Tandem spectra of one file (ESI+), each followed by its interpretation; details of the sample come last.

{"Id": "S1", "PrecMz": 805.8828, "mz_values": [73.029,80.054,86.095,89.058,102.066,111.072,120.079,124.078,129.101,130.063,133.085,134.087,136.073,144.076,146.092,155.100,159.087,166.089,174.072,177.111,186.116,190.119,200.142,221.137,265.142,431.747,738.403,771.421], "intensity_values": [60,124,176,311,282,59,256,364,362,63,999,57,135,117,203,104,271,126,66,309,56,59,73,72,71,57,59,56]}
Small ions: 144.076 C5H10N3O2+, 130.063 C9H8N+, 129.101 C6H13N2O+, 86.095 C5H12N+. Often a marker: 86.095 (leucine or isoleucine immonium); isomers are possible. Eluted at 4.9 min.

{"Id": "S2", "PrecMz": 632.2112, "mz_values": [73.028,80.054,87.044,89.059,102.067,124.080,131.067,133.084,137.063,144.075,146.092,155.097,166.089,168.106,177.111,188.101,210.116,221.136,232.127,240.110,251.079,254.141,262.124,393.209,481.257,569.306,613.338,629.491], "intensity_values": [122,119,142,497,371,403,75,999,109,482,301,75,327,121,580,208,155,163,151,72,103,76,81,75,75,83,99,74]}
Small ions: 144.075 C5H10N3O2+, 89.059 C4H9O2+, 87.044 C4H7O2+, 73.028 C3H5O2+. Often a marker: 89.059 (polyethylene glycol unit); isomers are possible. Eluted at 4.9 min.

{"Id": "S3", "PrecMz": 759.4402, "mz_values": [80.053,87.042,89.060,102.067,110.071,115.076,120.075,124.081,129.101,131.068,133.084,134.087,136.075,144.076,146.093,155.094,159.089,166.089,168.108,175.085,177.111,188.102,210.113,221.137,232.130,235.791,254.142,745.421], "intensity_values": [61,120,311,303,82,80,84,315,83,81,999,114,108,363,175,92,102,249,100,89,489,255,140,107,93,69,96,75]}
Small ions: 136.075 C8H10NO+. Eluted at 5.0 min.

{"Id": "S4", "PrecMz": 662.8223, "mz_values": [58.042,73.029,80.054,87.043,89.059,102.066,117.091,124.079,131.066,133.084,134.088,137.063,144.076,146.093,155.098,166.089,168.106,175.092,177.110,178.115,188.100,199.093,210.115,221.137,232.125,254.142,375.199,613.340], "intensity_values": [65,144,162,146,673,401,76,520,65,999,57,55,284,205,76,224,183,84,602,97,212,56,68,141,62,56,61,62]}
Small ions: 89.059 C4H9O2+, 87.043 C4H7O2+. Often a marker: 89.059 (polyethylene glycol unit); isomers are possible. Eluted at 5.0 min.

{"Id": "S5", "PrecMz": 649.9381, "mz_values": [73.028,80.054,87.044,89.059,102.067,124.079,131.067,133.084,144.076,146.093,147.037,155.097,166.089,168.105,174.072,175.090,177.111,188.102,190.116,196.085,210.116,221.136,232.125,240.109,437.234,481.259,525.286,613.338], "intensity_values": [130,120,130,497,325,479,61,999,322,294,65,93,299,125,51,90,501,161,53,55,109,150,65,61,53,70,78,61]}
Small ions: 89.059 C4H9O2+, 87.044 C4H7O2+, 73.028 C3H5O2+. Often a marker: 89.059 (polyethylene glycol unit); isomers are possible. Eluted at 5.0 min.

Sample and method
Source: Homo sapiens
Instrument: impact
Study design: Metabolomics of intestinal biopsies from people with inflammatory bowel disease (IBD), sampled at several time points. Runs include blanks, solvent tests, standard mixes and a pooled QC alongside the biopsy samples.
Material: intestinal biopsy
Clinical group: inflammatory bowel disease
Repository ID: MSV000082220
